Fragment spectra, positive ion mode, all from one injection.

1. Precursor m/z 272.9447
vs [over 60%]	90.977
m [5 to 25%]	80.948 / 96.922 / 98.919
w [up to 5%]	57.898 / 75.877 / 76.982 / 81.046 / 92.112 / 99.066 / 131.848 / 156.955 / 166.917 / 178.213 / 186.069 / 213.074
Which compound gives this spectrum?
Likely inorganic or metal-containing ion. Confidence 0.80. RT = 45 s

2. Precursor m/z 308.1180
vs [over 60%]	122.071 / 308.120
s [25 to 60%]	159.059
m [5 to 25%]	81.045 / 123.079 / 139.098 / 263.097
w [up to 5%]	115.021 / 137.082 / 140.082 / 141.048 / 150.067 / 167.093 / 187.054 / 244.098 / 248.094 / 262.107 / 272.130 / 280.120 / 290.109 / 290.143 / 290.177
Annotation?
Neutral losses: CH3NO to 263.097. Ranked ion formulas (unconfirmed): C13H18N5O2S+, score 0.62. The first would be C13H17N5O2S as [M+H]+. Under C13H18N5O2S+: fragments: 263.097 C12H15N4OS+, 187.054 C7H11N2O2S+, 159.059 C6H11N2OS+, 139.098 C6H11N4+, 122.071 C6H8N3+, 81.045 C4H5N2+. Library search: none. RT = 72 s

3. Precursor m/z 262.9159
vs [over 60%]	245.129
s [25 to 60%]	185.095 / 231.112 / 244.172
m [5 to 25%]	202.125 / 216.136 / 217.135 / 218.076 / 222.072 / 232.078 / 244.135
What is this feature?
Likely inorganic or metal-containing ion. This scan alone may not settle the call. Confidence 0.78. RT = 45 s

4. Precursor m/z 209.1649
vs [over 60%]	96.081 [C6H10N+ loss of C6H11NO] / 209.165 [precursor]
m [5 to 25%]	100.112 [C6H14N+ loss of C6H7NO] / 113.107 [C6H13N2+ loss of C6H8O]
w [up to 5%]	69.069 / 72.044 / 107.085 / 114.091 / 121.065 / 121.101 / 135.080 / 139.087 / 149.059 / 149.097 [C10H13O+ loss of C2H8N2] / 163.076 / 163.111 / 164.107 / 181.065 / 181.100 / 191.083 / 191.106 / 191.118
Identity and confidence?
Ion formula C12H21N2O+; adduct and structure open. This scan alone may not settle the call. Confidence 0.97. RT = 112 s.
Possible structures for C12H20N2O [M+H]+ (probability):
1-(3,4,5,6-tetrahydro-2H-azepin-7-yl)azepan-2-one, O=C1CCCCCN1C1=NCCCCC1, p=11%
not listed, p=89%

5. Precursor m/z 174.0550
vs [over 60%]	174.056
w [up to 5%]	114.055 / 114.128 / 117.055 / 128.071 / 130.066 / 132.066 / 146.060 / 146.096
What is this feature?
Ion formula C10H8NO2+; adduct and structure open. This scan alone may not settle the call. RT = 67 s

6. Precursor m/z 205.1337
vs [over 60%]	205.134 [precursor]
m [5 to 25%]	160.039 / 187.123 [C12H15N2+ loss of H2O]
w [up to 5%]	121.065 [C8H9O+ loss of C4H8N2] / 122.060 [C7H8NO+ loss of C5H9N] / 131.085 [C10H11+ loss of C2H6N2O] / 135.081 [C9H11O+ loss of C3H6N2] / 145.065 [C10H9O+ loss of C2H8N2] / 145.101 [C11H13+ loss of CH4N2O] / 146.060 [C9H8NO+ loss of C3H9N] / 149.060 / 159.080 [C11H11O+ loss of CH6N2] / 159.092 [C10H11N2+ loss of C2H6O] / 159.117 / 161.096 [C11H13O+ loss of CH4N2] / 163.076 / 163.111 [C11H15O+ loss of CH2N2] / 177.091 / 177.103 [C10H13N2O+ loss of C2H4] / 177.128 / 187.076 / 188.071
Best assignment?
Tentative composition C12H17N2O+. Confidence 0.63. RT = 139 s

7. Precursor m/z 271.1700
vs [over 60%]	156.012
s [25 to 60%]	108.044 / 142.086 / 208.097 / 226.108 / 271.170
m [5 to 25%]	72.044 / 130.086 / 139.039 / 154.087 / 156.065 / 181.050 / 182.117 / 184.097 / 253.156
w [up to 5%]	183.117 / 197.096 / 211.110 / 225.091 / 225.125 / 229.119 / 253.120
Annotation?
Formula: undetermined. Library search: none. RT = 74 s

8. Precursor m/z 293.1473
vs [over 60%]	248.090 [C11H15NNaO4+ loss of C2H7N] / 293.149 [precursor]
m [5 to 25%]	149.021 [C6H6NaO3+ loss of C7H16N2O] / 164.068 [C7H11NNaO2+ loss of C6H11NO2] / 194.079 [C8H13NNaO3+ loss of C5H9NO] / 261.123
w [up to 5%]	80.948 / 122.058 / 134.058 / 152.068 / 159.116 / 164.921 / 173.095 / 203.031 / 204.099 / 230.078 / 233.127 [C11H18N2NaO2+ loss of C2H4O2] / 247.141 / 253.106 / 275.102 / 275.139 / 276.125
Which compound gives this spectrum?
Tentative composition C13H22N2NaO4+. Confidence 0.58. RT = 53 s

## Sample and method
Source given for the study: environmental samples
Mass spectrometer: Q Exactive
Preparation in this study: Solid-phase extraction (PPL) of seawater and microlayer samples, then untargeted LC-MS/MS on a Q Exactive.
Extract: solid-phase extraction (PPL)
Material: total organic matter
Setting: seaspray mesocosm
Data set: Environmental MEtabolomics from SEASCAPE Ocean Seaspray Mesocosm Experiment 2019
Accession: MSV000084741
